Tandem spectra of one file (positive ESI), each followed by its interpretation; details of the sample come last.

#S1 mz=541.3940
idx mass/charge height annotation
1 101.100 9
2 115.074 6 C6H11O2+
3 116.068 6
4 117.091 100 C6H13O2+
5 118.097 10
6 169.123 6
7 175.133 44 C9H19O3+
8 176.136 5
9 177.125 6
10 179.039 5
11 179.104 5
12 225.190 6
13 233.178 22
14 280.148 7
15 291.219 11
16 391.216 5
17 419.248 5
18 438.141 5
19 458.172 5
20 482.217 6
21 499.131 5
22 503.321 6
23 505.317 5
24 523.601 6
25 538.276 6
26 539.291 11
27 539.786 6
28 541.389 13 precursor
ID: [M+H]+ of C27H56O10, probably PPG (9), CC(O)COC(C)COC(C)COC(C)COC(C)COC(C)COC(C)COC(C)COC(C)CO. RT 281 s.
Structure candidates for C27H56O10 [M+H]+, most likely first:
  PPG (9), CC(O)COC(C)COC(C)COC(C)COC(C)COC(C)COC(C)COC(C)COC(C)CO (0.83)
  other (0.17)

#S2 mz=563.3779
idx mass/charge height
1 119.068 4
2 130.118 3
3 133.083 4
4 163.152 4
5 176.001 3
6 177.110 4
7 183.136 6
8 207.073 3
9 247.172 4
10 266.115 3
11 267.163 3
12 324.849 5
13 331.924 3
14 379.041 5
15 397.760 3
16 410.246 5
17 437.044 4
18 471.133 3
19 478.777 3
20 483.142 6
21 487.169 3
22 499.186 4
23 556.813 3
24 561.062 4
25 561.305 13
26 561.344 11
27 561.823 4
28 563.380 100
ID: The ion is C27H56NaO10+. This ion alone may not settle the call. RT 279 s.

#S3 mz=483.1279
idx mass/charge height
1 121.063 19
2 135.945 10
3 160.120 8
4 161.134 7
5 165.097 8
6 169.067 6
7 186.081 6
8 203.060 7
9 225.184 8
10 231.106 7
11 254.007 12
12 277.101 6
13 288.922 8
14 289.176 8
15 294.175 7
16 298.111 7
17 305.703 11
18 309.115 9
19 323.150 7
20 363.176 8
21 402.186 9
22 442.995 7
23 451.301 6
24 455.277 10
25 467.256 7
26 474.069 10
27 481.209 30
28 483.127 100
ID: Ion formula probably C23H24NaO10+. This ion alone may not settle the call. RT 279 s.

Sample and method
Organism: Homo sapiens
Acquired on: maXis
Study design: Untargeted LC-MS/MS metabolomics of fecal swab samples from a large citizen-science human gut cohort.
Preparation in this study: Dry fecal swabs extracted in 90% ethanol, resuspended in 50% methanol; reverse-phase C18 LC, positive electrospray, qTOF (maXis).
Material: feces
Extract: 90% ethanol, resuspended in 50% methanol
Clinical group: unhealthy (not otherwise specified)
Data set: AmericanGut3K dataset
